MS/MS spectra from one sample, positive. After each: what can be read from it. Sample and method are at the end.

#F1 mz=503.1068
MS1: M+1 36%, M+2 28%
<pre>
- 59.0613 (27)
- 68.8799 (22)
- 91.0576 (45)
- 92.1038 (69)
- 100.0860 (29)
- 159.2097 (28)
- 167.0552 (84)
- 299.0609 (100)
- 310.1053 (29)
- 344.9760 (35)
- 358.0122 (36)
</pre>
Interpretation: Reads as siloxane background ion. This scan alone may not settle the call. (p = 0.93). RT = 3.0 min Energy setting: 30.

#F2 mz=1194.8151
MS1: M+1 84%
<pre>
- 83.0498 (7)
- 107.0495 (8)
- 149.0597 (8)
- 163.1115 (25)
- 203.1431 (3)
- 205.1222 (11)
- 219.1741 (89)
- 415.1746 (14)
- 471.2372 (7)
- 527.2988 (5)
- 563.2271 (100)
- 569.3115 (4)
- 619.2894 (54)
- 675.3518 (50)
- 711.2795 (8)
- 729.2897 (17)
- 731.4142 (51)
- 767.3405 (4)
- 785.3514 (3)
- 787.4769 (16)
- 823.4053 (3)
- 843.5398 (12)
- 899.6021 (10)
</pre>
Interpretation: Tentative composition C73H112NO12+. RT = 3.0 min Energy setting: 30.

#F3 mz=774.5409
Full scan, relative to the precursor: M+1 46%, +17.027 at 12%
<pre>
- 86.0971 (7) C5H12N+
- 124.9999 (3)
- 184.0733 (100) C5H15NO4P+
</pre>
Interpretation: Ion formula C45H77NO7P+; adduct and structure open. Likely class: Glycerophospholipids. This scan alone may not settle the call. (p = 0.92). RT = 3.0 min Energy setting: 30.

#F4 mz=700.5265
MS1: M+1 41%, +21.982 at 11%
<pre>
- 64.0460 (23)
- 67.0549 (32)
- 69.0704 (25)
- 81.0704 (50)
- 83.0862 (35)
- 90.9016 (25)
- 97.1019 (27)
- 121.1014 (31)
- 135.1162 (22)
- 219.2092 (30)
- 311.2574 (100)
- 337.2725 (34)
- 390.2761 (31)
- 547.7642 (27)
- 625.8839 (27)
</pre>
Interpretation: Ion formula C39H75NO7P+; adduct and structure open. RT = 3.0 min Energy setting: 30.

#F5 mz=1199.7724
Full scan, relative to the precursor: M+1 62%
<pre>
- 164.1164 (8)
- 219.1748 (25) C15H23O+
- 389.1388 (8) C24H21O5+
- 583.7992 (9)
- 675.0732 (9)
- 762.8384 (8)
- 833.1286 (8)
- 921.5641 (14) C59H78NaO7+
- 1199.7710 (100) precursor
</pre>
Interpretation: Tentatively Antioxidant 1010, CC(C)(C)c1cc(CCC(=O)OCC(COC(=O)CCc2cc(C(C)(C)C)c(O)c(C(C)(C)C)c2)(COC(=O)CCc2cc(C(C)(C)C)c(O)c(C(C)(C)C)c2)COC(=O)CCc2cc(C(C)(C)C)c(O)c(C(C)(C)C)c2)cc(C(C)(C)C)c1O (C73H108O12, [M+Na]+). (p = 0.62). RT = 3.1 min Energy setting: 30.

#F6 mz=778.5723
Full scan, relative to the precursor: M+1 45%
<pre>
- 55.0551 (27) C4H7+
- 57.0707 (46) C4H9+
- 65.0604 (10)
- 67.0550 (32) C5H7+
- 69.0707 (95) C5H9+
- 71.0863 (17) C5H11+
- 81.0705 (35) C6H9+
- 83.0862 (100) C6H11+
- 85.1017 (14) C6H13+
- 92.1027 (27)
- 95.0858 (43) C7H11+
- 97.1017 (85) C7H13+
- 109.1015 (24) C8H13+
- 111.1171 (34) C8H15+
- 121.1015 (16) C9H13+
- 184.0736 (56) C5H15NO4P+
- 276.0800 (13) C14H15NO3P+
- 326.1521 (13) C16H25NO4P+
- 340.8421 (13)
- 356.3007 (13)
- 388.2926 (20)
- 412.8541 (12)
- 637.5502 (49)
- 642.9806 (16)
</pre>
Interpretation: Tentative composition C45H81NO7P+. This scan alone may not settle the call. (p = 0.84). RT = 3.1 min Energy setting: 30.

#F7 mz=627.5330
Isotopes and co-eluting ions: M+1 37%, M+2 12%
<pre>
- 55.0550 (28) C4H7+
- 57.0708 (84) C4H9+
- 59.0611 (24)
- 65.0649 (17)
- 67.0549 (60) C5H7+
- 69.0703 (24) C5H9+
- 71.0863 (77) C5H11+
- 79.0549 (48) C6H7+
- 81.0705 (70) C6H9+
- 83.0863 (22) C6H11+
- 85.1020 (51) C6H13+
- 91.0548 (78) C7H7+
- 92.1021 (35)
- 93.0704 (19) C7H9+
- 95.0860 (99) C7H11+
- 97.1018 (34) C7H13+
- 105.0703 (35) C8H9+
- 107.0855 (20) C8H11+
- 109.1015 (32) C8H13+
- 116.8741 (18)
- 119.0857 (42) C9H11+
- 131.0856 (18) C10H11+
- 133.1014 (24) C10H13+
- 262.9770 (20)
- 341.3031 (100)
- 347.8323 (21)
- 627.5295 (21) precursor
</pre>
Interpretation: Tentative composition C41H71O4+. (p = 0.51). RT = 3.1 min Energy setting: 30.

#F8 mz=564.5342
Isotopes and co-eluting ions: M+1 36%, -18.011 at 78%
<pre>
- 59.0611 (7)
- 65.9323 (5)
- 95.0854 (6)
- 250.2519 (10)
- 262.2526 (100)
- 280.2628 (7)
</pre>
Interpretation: Ion formula C36H70NO3+; adduct and structure open. RT = 3.1 min Energy setting: 30.

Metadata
Species: Homo sapiens
MS platform: Thermo Q Exactive Orbitrap
Method: lipidomics, positive mode
Material: cultured CD34+-derived reticulocytes
Extract: MeOH:MeCN:H2O (5:3:2)
Project: Complete absence of GLUT1 does not impair human terminal erythroid differentiation
